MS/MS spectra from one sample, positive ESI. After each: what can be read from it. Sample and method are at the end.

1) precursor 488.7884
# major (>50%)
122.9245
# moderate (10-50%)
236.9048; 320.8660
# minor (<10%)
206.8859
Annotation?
Reads as inorganic or metal-containing ion. Estimated probability 0.80. Retention time: 0.9 min.

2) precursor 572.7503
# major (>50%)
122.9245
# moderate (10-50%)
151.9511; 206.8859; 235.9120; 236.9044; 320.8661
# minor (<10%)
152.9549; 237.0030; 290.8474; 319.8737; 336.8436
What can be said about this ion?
Reads as inorganic or metal-containing ion. Estimated probability 0.80. Retention time: 1.0 min.

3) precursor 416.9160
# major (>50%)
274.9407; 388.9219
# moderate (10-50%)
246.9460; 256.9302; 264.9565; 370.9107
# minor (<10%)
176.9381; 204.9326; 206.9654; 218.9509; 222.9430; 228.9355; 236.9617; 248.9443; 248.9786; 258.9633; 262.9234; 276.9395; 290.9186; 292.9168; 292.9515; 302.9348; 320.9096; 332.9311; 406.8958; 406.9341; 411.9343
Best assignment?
Reads as inorganic or metal-containing ion. Estimated probability 0.80. Retention time: 0.9 min.

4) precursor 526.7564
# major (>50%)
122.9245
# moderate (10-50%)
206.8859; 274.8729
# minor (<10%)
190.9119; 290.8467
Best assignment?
Reads as inorganic or metal-containing ion. Estimated probability 0.80. Retention time: 1.0 min.

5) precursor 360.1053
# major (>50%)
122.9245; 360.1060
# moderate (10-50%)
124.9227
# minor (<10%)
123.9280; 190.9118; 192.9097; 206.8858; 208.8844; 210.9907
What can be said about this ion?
Ion formula probably C13H23KNO8+. Another ion of the same compound would help confirm this. Some main peaks are unassigned, so the spectrum may be mixed. Retention time: 1.0 min.

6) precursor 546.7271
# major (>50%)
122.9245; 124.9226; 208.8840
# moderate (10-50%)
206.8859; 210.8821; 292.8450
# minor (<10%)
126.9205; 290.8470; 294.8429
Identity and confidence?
Reads as inorganic or metal-containing ion. Estimated probability 0.80. Retention time: 1.0 min.

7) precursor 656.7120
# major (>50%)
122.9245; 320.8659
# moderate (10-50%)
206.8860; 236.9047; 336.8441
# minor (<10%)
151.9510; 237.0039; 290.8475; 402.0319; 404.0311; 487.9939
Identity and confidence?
Reads as inorganic or metal-containing ion. Estimated probability 0.80. Retention time: 1.0 min.

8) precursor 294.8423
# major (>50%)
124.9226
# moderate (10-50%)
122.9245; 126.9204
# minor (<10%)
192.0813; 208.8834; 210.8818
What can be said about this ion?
Reads as inorganic or metal-containing ion. Estimated probability 0.80. Retention time: 1.0 min.

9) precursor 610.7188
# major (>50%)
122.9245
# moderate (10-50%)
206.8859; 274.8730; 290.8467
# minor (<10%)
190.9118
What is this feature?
Reads as inorganic or metal-containing ion. Estimated probability 0.80. Retention time: 1.0 min.

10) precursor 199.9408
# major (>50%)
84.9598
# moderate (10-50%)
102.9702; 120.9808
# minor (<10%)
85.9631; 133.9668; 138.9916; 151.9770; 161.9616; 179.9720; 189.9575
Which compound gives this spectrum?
Reads as inorganic or metal-containing ion. Estimated probability 0.80. Retention time: 0.9 min.

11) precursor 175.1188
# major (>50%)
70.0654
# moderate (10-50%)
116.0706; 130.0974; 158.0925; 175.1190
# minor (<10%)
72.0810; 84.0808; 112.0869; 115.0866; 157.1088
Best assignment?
Likely Arginine, NC(N)=NCCCC(N)C(=O)O (C6H14N4O2, [M+H]+). Likely class: Carboxylic acids and derivatives. Estimated probability 0.84. Retention time: 1.0 min.
Chance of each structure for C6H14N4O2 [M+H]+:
  Arginine, NC(N)=NCCCC(N)C(=O)O, p=0.84
  none of these, p=0.16
Fragment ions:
  m/z 70.0654 C4H8N+
  m/z 72.0810 C4H10N+
  m/z 84.0808 C5H10N+
  m/z 112.0869 C5H10N3+
  m/z 115.0866 C5H11N2O+
  m/z 116.0706 C5H10NO2+ from *CCCC(N)C(=O)O
  m/z 130.0974 C5H12N3O+
  m/z 158.0925 C6H12N3O2+
  m/z 175.1190 C6H15N4O2+ precursor

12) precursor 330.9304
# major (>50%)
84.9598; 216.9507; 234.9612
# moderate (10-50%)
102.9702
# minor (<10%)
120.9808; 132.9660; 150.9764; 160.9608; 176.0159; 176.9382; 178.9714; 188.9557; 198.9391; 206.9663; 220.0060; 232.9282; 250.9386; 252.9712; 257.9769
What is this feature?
Reads as inorganic or metal-containing ion. Estimated probability 0.80. Retention time: 0.9 min.

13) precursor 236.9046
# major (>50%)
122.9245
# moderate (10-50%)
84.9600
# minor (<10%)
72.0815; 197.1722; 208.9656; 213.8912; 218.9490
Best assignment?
Reads as inorganic or metal-containing ion. This scan alone may not settle the call. Estimated probability 0.78. Retention time: 0.9 min.

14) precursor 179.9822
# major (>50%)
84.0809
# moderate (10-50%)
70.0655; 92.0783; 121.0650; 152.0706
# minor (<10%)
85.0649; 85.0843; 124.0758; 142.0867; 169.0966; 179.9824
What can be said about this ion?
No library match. No formula scored well. Retention time: 1.0 min.

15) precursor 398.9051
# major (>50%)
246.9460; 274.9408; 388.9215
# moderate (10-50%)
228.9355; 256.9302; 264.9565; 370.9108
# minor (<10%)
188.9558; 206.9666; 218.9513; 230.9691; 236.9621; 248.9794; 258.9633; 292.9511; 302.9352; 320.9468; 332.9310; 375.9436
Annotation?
Reads as inorganic or metal-containing ion. Estimated probability 0.80. Retention time: 0.9 min.

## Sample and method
Organism: Solanum lycopersicum
Acquired on: Q Exactive
Study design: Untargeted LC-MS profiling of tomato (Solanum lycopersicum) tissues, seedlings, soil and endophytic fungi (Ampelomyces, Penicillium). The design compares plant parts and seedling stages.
Material: Stem
Method: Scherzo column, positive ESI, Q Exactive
Extract: methanol-water (1:1)
Project: Tomato Endophyte Positive Mode
Tags: Tomato, Endophyte
MassIVE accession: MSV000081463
